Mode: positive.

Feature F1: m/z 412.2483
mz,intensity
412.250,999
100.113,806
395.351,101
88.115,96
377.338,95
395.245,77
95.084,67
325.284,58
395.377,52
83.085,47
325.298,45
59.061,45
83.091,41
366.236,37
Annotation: Fragments with one fitting formula: 100.113 C6H14N+, 83.085 C6H11+, 59.061 C2H7N2+. Ranked ion formulas (unconfirmed): C25H34NO4+ (36% of fragment height). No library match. Eluted at 2.9 min.

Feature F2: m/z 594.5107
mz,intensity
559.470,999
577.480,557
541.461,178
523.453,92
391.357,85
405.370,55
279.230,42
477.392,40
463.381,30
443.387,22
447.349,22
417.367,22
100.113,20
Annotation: Likely formula C36H64O5 ([M+NH4]+, ion C36H68NO5+). Eluted at 3.0 min.
Assigned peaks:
- m/z 279.230 C18H31O2+
- m/z 391.357 C26H47O2+
- m/z 523.453 C36H59O2+ (loss of H9NO3)
- m/z 541.461 C36H61O3+ (loss of 2 H2O + NH3)
- m/z 559.470 C36H63O4+ (loss of H2O + NH3)
- m/z 577.480 C36H65O5+ (loss of NH3)

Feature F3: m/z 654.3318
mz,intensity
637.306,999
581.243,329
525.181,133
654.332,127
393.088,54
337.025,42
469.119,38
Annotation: Tentatively CC(C)(C)c1ccc(OP2(=O)OCC3(CO2)COP(=O)(Oc2ccc(C(C)(C)C)cc2C(C)(C)C)OC3)c(C(C)(C)C)c1 (C33H50O8P2, [M+NH4]+). Eluted at 2.6 min.
Assigned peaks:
- m/z 393.088 C15H23O8P2+
- m/z 525.181 C25H35O8P2+
- m/z 581.243 C29H43O8P2+ (loss of C4H11N)
- m/z 637.306 C33H51O8P2+ (loss of NH3)
- m/z 654.332 C33H54NO8P2+ precursor
Structure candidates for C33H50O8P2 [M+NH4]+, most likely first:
- 63% CC(C)(C)c1ccc(OP2(=O)OCC3(CO2)COP(=O)(Oc2ccc(C(C)(C)C)cc2C(C)(C)C)OC3)c(C(C)(C)C)c1
- 37% not listed

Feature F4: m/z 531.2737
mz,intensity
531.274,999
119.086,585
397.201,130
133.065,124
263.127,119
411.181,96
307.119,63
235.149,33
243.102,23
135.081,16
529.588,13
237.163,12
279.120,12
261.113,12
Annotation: Fragments with one fitting formula: 119.086 C9H11+. Ranked ion formulas (unconfirmed): C26H44O9P+ (94% of fragment height); C33H39O6+ (94% of fragment height). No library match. Eluted at 2.8 min.

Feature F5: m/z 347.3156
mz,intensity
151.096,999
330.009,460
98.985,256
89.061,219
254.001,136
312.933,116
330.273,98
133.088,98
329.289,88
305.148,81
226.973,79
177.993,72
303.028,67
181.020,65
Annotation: Tentative composition C20H43O4+. Eluted at 2.7 min.
Assigned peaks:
- m/z 151.096 C6H15O4+
Structure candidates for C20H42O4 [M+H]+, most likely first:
- 30% 2-[2-(2-tetradecoxyethoxy)ethoxy]ethanol, CCCCCCCCCCCCCCOCCOCCOCCO
- 5% 2-[2-(2-tetradecan-2-yloxyethoxy)ethoxy]ethanol, CCCCCCCCCCCCC(C)OCCOCCOCCO
- 65% not listed

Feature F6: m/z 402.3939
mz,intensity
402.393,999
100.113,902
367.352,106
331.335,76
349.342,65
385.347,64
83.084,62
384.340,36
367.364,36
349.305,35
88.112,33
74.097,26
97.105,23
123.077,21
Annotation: Composition C24H52NO3+; not identified further. A better scan would help confirm this. Eluted at 2.8 min.
Assigned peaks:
- m/z 100.113 C6H14N+
- m/z 331.335 C24H43+ (loss of H9NO3)
- m/z 402.393 C24H52NO3+ precursor

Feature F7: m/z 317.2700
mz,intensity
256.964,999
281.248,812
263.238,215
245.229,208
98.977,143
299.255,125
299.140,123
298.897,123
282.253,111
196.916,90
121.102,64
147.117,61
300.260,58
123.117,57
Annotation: Composition C18H37O4+; not identified further. Eluted at 2.8 min.

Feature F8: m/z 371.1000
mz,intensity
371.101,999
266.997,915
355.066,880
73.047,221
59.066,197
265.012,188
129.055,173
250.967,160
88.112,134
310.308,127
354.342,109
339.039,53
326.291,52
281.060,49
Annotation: Reads as siloxane background ion. Eluted at 2.9 min.

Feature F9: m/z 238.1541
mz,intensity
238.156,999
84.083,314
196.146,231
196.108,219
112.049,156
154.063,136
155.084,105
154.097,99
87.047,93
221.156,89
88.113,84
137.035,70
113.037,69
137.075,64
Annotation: Tentative composition C12H20N3O2+. A better scan would help confirm this. Eluted at 2.9 min.

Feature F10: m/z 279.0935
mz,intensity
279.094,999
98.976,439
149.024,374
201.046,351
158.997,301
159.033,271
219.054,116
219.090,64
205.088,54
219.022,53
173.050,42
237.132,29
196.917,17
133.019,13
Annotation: Composition C18H16OP+; not identified further. Much of the strong signal is not assigned to this ion. Eluted at 2.9 min.

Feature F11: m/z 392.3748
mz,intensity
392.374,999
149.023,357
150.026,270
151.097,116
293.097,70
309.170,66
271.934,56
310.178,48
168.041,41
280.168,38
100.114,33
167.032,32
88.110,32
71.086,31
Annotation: Fragments with one fitting formula: 71.086 C5H11+. Formula: undetermined. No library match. Eluted at 2.7 min.

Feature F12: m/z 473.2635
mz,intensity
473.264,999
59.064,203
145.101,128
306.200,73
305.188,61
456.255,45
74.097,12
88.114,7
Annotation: Fragments with one fitting formula: 145.101 C11H13+, 74.097 C4H12N+. Formula: undetermined. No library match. Eluted at 2.8 min.

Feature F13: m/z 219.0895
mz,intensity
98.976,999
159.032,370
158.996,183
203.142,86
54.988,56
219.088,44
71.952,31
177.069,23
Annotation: Reads as metal adduct ion. Eluted at 2.9 min.

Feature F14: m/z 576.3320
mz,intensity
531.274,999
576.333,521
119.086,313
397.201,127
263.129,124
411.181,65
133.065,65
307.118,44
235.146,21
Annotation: Neutral losses: C2H7N to 531.274. Fragments with one fitting formula: 119.086 C9H11+. Ranked ion formulas (unconfirmed): C28H51NO9P+ (94% of fragment height); C35H46NO6+ (90% of fragment height). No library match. Eluted at 3.0 min.

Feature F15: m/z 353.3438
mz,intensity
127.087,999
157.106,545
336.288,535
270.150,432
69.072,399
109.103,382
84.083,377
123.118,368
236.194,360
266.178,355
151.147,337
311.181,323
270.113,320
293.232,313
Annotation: Tentative composition C23H45O2+. A better scan would help confirm this. Eluted at 2.7 min.

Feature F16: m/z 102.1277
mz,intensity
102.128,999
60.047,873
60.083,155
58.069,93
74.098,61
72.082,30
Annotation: Tentative composition C6H16N+. Eluted at 2.9 min.

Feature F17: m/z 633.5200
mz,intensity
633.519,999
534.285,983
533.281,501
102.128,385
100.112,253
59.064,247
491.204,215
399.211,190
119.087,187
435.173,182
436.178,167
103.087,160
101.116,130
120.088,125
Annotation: Fragments with one fitting formula: 103.087 C4H11N2O+, 102.128 C6H16N+, 100.112 C6H14N+. Formula: undetermined. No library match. Eluted at 2.9 min.

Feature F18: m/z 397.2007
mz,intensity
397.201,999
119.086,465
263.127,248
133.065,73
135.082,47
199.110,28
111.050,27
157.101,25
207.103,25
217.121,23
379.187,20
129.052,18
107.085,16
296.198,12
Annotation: Composition C24H29O5+; not identified further. Eluted at 2.6 min.
Assigned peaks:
- m/z 119.086 C9H11+
- m/z 133.065 C9H9O+
- m/z 157.101 C12H13+
- m/z 207.103 C12H15O3+
- m/z 217.121 C14H17O2+
- m/z 263.127 C15H19O4+
- m/z 397.201 C24H29O5+ precursor
Structure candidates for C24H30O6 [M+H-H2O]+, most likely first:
- 21% Dimethyldibenzylidene sorbitol, Cc1ccc(C2OC3COC(c4ccc(C)c(C)c4)OC3C(C(O)CO)O2)cc1C
- 4% Cc1ccc(C)c(C2OC3COC(c4cc(C)ccc4C)OC3C(C(O)CO)O2)c1
- 75% not listed

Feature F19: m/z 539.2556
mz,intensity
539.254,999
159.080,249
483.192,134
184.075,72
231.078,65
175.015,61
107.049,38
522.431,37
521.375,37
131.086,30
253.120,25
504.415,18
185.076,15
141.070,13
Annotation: Neutral losses: C4H8 to 483.192. Fragments with one fitting formula: 141.070 C11H9+, 131.086 C10H11+. Formula: undetermined. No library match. Eluted at 2.9 min.

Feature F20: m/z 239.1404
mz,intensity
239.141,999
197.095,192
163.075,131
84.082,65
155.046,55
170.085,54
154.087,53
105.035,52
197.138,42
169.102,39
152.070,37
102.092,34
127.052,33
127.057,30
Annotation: Fragments with one fitting formula: 169.102 C13H13+, 154.087 C8H12NO2+, 102.092 C5H12NO+, 84.082 C5H10N+. Formula: undetermined. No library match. Eluted at 2.9 min.

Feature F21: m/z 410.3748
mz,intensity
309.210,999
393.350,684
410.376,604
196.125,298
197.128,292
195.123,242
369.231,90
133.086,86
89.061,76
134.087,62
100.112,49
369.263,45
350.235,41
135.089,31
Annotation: Tentative composition C22H50NO5+. What was isolated is the M+2 isotope of that ion. Eluted at 2.6 min.

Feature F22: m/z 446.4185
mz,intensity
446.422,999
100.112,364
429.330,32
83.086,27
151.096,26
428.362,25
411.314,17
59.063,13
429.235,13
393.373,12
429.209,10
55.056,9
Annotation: Fragments with one fitting formula: 100.112 C6H14N+, 83.086 C6H11+. Ranked ion formulas (unconfirmed): C26H56NO4+ (48% of fragment height). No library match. Eluted at 2.7 min.

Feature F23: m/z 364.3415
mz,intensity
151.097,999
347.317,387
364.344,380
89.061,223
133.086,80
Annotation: [M+NH4]+ of C20H42O4; probably 2-[2-(2-tetradecoxyethoxy)ethoxy]ethanol, CCCCCCCCCCCCCCOCCOCCOCCO or a near isomer. Eluted at 2.6 min.
Assigned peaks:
- m/z 151.097 C6H15O4+
- m/z 347.317 C20H43O4+ (loss of NH3)
- m/z 364.344 C20H46NO4+ precursor
Structure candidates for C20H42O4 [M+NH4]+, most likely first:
- 72% 2-[2-(2-tetradecoxyethoxy)ethoxy]ethanol, CCCCCCCCCCCCCCOCCOCCOCCO
- 28% not listed

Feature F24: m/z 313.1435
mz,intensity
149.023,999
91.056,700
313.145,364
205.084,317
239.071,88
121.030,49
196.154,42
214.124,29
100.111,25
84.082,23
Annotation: Composition C19H21O4+; not identified further. A better scan would help confirm this. Eluted at 2.9 min.

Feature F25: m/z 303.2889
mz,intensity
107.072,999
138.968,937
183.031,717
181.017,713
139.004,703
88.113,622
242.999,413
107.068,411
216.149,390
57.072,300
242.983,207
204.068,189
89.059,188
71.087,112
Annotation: Fragments with one fitting formula: 89.059 C4H9O2+, 88.113 C5H14N+. Formula: undetermined. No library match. Eluted at 2.8 min.

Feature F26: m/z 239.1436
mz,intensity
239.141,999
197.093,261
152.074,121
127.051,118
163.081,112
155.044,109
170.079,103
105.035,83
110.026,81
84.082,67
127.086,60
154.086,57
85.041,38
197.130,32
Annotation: Formula: undetermined. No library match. Eluted at 2.8 min.

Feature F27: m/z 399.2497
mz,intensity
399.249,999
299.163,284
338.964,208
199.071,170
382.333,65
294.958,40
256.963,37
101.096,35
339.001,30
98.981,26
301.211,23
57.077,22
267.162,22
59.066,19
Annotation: Composition C18H40O7P+; not identified further. A better scan would help confirm this. Eluted at 2.9 min.

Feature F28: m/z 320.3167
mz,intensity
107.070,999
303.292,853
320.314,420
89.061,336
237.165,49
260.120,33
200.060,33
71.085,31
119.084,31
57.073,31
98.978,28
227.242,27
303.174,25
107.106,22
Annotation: Neutral losses: NH3 to 303.292. Fragments with one fitting formula: 107.070 C4H11O3+. Formula: undetermined. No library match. Eluted at 2.8 min.

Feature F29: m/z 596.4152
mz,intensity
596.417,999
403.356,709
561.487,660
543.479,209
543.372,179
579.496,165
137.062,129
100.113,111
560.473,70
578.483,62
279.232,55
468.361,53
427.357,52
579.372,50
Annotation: Likely formula C33H54O8 ([M+NH4]+, ion C33H58NO8+). Eluted at 2.8 min.

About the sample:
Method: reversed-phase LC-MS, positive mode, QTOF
Run type: pooled QC
Study: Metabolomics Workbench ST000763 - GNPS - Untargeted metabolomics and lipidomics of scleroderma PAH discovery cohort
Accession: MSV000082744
